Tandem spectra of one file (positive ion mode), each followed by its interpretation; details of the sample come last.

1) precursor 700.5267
364.395:100[C25H50N+] 365.071:8 390.480:28 682.760:19
What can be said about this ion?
Best ion formula, uncertain: C39H75NO7P+. RT = 3442 s

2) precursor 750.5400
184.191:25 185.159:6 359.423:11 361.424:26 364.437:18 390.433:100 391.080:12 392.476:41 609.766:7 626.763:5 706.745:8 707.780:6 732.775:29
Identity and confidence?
Best ion formula, uncertain: C43H77NO7P+. A better scan would help confirm this. Much of the strong signal is not assigned to this ion. RT = 3447 s

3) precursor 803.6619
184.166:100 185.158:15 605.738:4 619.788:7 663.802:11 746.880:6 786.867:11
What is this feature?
Best ion formula, uncertain: C45H92N2O7P+. A better scan would help confirm this. Much of the strong signal is not assigned to this ion. RT = 3438 s

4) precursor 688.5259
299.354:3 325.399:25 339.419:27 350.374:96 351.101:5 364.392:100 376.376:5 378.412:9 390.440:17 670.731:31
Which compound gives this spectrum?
The ion is C38H75NO7P+. A better scan would help confirm this. Much of the strong signal is not assigned to this ion. RT = 3426 s

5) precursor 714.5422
95.086:6[C7H11+] 97.101:3 109.101:4 121.101:5[C9H13+] 135.117:5[C10H15+] 251.237:3 292.300:7[C20H38N+] 311.258:3 325.274:100[C20H37O3+] 337.274:10[C21H37O3+] 339.289:35[C21H39O3+] 376.261:6[C19H39NO4P+] 390.277:16[C20H41NO4P+]
Annotation?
C40H77NO7P+; most likely C40H76NO7P as [M+H]+. No structure assigned. Class: Glycerophospholipids. RT = 3446 s

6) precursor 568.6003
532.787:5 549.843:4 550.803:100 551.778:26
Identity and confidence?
Likely inorganic or metal-containing ion. RT = 3455 s

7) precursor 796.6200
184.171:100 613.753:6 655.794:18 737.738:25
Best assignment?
Best ion formula, uncertain: C46H87NO7P+. RT = 3446 s

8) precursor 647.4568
479.271:6[C30H40O3P+] 535.333:100[C34H48O3P+] 591.396:61[C38H56O3P+] 647.458:11[precursor]
Identity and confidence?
Likely Irgafos 168, CC(C)(C)c1ccc(OP(Oc2ccc(C(C)(C)C)cc2C(C)(C)C)Oc2ccc(C(C)(C)C)cc2C(C)(C)C)c(C(C)(C)C)c1 (C42H63O3P, [M+H]+). Class: Benzene and substituted derivatives. RT = 3426 s.
Structure candidates for C42H63O3P [M+H]+, most likely first: Irgafos 168, CC(C)(C)c1ccc(OP(Oc2ccc(C(C)(C)C)cc2C(C)(C)C)Oc2ccc(C(C)(C)C)cc2C(C)(C)C)c(C(C)(C)C)c1: 0.83; not listed: 0.17

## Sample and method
Sample origin: Homo sapiens
MS platform: LTQ Orbitrap Velos
Study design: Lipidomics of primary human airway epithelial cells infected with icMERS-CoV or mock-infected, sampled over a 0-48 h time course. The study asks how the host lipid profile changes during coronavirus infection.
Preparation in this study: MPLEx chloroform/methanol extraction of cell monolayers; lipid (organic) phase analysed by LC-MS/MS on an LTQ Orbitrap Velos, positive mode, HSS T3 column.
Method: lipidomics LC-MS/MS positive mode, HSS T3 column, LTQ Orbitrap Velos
Time: 48 h
Material: primary human airway epithelial cells
Treatment: icMERS-CoV infection
Dataset: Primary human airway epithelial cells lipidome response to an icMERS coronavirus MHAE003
